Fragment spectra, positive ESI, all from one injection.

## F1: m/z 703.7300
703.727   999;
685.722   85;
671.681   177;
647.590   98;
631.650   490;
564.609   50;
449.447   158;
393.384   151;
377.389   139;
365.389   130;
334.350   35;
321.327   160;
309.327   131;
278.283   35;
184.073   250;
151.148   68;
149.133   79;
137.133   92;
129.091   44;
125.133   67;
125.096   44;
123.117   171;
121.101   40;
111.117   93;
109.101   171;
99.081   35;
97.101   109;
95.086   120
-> Precursor loses H2O to 685.722. Small ions: 151.148 C11H19+, 149.133 C11H17+, 137.133 C10H17+, 125.133 C9H17+, 123.117 C9H15+, 121.101 C9H13+, 111.117 C8H15+, 109.101 C8H13+, 97.101 C7H13+, 95.086 C7H11+. Observed at 4172 s.

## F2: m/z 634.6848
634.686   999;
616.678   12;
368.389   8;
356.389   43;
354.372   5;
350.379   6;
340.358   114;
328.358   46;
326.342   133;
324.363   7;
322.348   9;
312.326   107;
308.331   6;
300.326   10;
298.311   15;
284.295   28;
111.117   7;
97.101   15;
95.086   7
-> Candidate ion formulas, none certain: C43H88NO+ (100% of fragment height). If C43H88NO+: main product ions: 616.678 C43H86N+, 368.389 C24H50NO+, 356.389 C23H50NO+, 354.372 C23H48NO+, 350.379 C24H48N+, 340.358 C22H46NO+, 328.358 C21H46NO+, 326.342 C21H44NO+, 324.363 C22H46N+, 322.348 C22H44N+, 312.326 C20H42NO+, 308.331 C21H42N+, 300.326 C19H42NO+, 298.311 C19H40NO+, 284.295 C18H38NO+, 111.117 C8H15+, 97.101 C7H13+, 95.086 C7H11+. Observed at 4210 s.

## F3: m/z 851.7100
851.710   999 (precursor);
748.790   88;
720.758   61;
707.745   129;
706.742   190;
636.665   68;
597.485   244;
575.503   514;
569.454   223;
549.487   88;
547.472   405;
354.373   58;
298.311   105;
265.253   87 (C18H33O+);
237.221   145 (C16H29O+);
219.211   77 (C16H27+);
163.148   65 (C12H19+);
149.132   138 (C11H17+);
137.133   103 (C10H17+);
135.117   290 (C10H15+);
123.117   179 (C9H15+);
121.101   303 (C9H13+);
111.117   105 (C8H15+);
109.101   314 (C8H13+);
107.086   94 (C8H11+);
97.101   237 (C7H13+);
95.086   427 (C7H11+);
93.070   95 (C7H9+)
-> Ion C53H96NaO6+, likely [M+Na]+ of C53H96O6; structure open. (p = 0.81). Observed at 4201 s.

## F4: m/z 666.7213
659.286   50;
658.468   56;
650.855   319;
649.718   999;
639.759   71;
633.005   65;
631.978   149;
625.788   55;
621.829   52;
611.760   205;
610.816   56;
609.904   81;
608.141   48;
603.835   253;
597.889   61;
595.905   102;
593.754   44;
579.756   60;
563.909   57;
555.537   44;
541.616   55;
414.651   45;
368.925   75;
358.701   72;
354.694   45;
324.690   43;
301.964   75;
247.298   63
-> Likely inorganic or metal-containing ion. (p = 0.65). Observed at 4228 s.

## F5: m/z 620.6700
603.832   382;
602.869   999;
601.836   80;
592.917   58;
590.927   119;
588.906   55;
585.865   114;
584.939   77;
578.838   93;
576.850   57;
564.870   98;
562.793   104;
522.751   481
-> Likely inorganic or metal-containing ion. (p = 0.65). Observed at 4140 s.

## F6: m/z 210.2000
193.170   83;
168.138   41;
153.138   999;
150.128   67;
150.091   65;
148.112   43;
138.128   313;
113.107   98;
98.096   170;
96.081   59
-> Not annotated. Observed at 4181 s.

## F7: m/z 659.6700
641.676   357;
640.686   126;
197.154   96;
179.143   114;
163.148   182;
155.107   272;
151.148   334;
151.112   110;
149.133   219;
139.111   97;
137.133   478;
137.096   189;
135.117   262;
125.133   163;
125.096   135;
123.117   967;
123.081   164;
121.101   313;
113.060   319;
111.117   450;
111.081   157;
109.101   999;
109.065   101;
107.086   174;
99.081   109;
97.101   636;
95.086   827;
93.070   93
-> Candidate ion formulas, none certain: C45H87O2+ (95% of fragment height). If C45H87O2+: peaks explained: 197.154 C12H21O2+, 179.143 C12H19O+, 163.148 C12H19+, 155.107 C9H15O2+, 151.148 C11H19+, 151.112 C10H15O+, 149.133 C11H17+, 139.111 C9H15O+, 137.133 C10H17+, 137.096 C9H13O+, 135.117 C10H15+, 125.133 C9H17+, 125.096 C8H13O+, 123.117 C9H15+, 123.081 C8H11O+, 121.101 C9H13+, 113.060 C6H9O2+, 111.117 C8H15+, 111.081 C7H11O+, 109.101 C8H13+, 109.065 C7H9O+, 107.086 C8H11+, 99.081 C6H11O+, 97.101 C7H13+, 95.086 C7H11+, 93.070 C7H9+. Observed at 4131 s.

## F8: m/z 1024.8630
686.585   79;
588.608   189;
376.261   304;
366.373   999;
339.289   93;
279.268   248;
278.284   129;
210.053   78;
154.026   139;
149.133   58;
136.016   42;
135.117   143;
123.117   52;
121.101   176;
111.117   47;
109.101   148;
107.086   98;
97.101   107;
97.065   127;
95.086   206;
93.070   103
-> Small ions: 149.133 C11H17+, 135.117 C10H15+, 123.117 C9H15+, 121.101 C9H13+, 109.101 C8H13+, 107.086 C8H11+, 97.101 C7H13+, 95.086 C7H11+, 93.070 C7H9+. Observed at 4178 s.

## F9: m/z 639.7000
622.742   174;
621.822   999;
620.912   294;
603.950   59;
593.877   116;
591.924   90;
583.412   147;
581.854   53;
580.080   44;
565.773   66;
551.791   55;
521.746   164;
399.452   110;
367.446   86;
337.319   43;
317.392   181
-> Likely inorganic or metal-containing ion. (p = 0.65). Observed at 4150 s.

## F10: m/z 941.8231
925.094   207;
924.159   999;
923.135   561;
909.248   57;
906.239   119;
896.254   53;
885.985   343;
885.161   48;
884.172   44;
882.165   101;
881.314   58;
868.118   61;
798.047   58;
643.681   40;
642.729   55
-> Ion formula probably C59H109N2O6+. This ion alone may not settle the call. Some main peaks are unassigned, so the spectrum may be mixed. Observed at 4257 s.

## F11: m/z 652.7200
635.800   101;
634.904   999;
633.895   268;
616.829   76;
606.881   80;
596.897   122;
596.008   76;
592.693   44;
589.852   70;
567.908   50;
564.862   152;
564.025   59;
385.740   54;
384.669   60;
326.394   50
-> Likely inorganic or metal-containing ion. (p = 0.65). Observed at 4149 s.

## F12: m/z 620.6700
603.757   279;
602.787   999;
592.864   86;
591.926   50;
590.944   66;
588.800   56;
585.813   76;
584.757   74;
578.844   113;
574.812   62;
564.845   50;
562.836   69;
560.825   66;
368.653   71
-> Likely inorganic or metal-containing ion. (p = 0.65). Observed at 4207 s.

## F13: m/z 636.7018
636.702   999 (precursor);
618.692   115 (C43H88N+);
590.660   67 (C41H84N+);
384.420   22 (C25H54NO+);
380.425   115 (C26H54N+);
356.389   210 (C23H50NO+);
352.394   104 (C24H50N+);
338.378   41 (C23H48N+);
328.358   300 (C21H46NO+);
324.363   232 (C22H46N+);
314.306   13;
310.347   52 (C21H44N+);
300.326   52 (C19H42NO+);
300.290   17;
296.331   21 (C20H42N+)
-> Ion formula probably C43H90NO+. (p = 0.66). Observed at 4195 s.

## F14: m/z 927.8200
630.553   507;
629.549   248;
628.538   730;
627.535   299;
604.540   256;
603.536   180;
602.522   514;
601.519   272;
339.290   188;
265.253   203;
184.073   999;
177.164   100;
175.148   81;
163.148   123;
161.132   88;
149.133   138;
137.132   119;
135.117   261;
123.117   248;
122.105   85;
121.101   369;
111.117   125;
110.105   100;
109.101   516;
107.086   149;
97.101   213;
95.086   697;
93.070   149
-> Small ions: 163.148 C12H19+, 161.132 C12H17+, 149.133 C11H17+, 137.132 C10H17+, 135.117 C10H15+, 123.117 C9H15+, 121.101 C9H13+, 111.117 C8H15+, 109.101 C8H13+, 107.086 C8H11+, 97.101 C7H13+, 95.086 C7H11+, 93.070 C7H9+. Observed at 4260 s.

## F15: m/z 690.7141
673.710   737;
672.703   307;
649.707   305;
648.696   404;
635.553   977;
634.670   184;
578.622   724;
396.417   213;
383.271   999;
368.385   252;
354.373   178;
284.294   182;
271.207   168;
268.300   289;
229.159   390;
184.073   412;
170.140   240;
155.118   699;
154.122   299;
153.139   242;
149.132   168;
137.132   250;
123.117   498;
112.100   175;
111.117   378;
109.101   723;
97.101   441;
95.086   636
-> Precursor loses H2O to 672.703. Small ions: 153.139 C9H17N2+, 149.132 C11H17+, 137.132 C10H17+, 123.117 C9H15+, 111.117 C8H15+, 109.101 C8H13+, 97.101 C7H13+, 95.086 C7H11+. Observed at 4144 s.

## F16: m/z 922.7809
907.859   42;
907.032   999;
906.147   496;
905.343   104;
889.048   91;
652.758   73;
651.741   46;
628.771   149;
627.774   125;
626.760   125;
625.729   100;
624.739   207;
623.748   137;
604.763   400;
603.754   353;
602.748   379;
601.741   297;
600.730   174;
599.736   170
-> Composition C59H104NO6+; not identified further. This scan alone may not settle the call. Observed at 4210 s.

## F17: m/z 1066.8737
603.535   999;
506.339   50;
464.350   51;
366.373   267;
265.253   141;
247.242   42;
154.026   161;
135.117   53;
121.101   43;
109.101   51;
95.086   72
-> Small ions: 135.117 C10H15+, 109.101 C8H13+, 95.086 C7H11+. Observed at 4131 s.

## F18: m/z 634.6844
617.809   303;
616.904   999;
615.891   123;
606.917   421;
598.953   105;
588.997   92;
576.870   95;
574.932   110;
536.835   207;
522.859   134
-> Likely inorganic or metal-containing ion. (p = 0.65). Observed at 4143 s.

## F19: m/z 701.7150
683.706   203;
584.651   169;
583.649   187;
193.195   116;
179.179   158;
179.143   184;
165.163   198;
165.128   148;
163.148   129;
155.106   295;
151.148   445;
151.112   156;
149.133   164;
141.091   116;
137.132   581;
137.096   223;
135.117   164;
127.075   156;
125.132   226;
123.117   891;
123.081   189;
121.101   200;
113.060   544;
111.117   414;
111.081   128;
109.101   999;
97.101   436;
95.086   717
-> Precursor loses H2O to 683.706. Candidate ion formulas, none certain: C48H93O2+ (93% of fragment height). If C48H93O2+: fragments: 683.706 C48H91O+, 193.195 C14H25+, 179.179 C13H23+, 179.143 C12H19O+, 165.163 C12H21+, 165.128 C11H17O+, 163.148 C12H19+, 155.106 C9H15O2+, 151.148 C11H19+, 151.112 C10H15O+, 149.133 C11H17+, 141.091 C8H13O2+, 137.132 C10H17+, 137.096 C9H13O+, 135.117 C10H15+, 127.075 C7H11O2+, 125.132 C9H17+, 123.117 C9H15+, 123.081 C8H11O+, 121.101 C9H13+, 113.060 C6H9O2+, 111.117 C8H15+, 111.081 C7H11O+, 109.101 C8H13+, 97.101 C7H13+, 95.086 C7H11+. Observed at 4158 s.

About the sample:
Source: Homo sapiens
Mass spectrometer: LTQ Orbitrap Velos
This injection: method: lipidomics LC-MS/MS positive mode, HSS T3 column, LTQ Orbitrap Velos; treatment: icMERS-CoV infection; material: primary human airway epithelial cells; time: 12 h
Project: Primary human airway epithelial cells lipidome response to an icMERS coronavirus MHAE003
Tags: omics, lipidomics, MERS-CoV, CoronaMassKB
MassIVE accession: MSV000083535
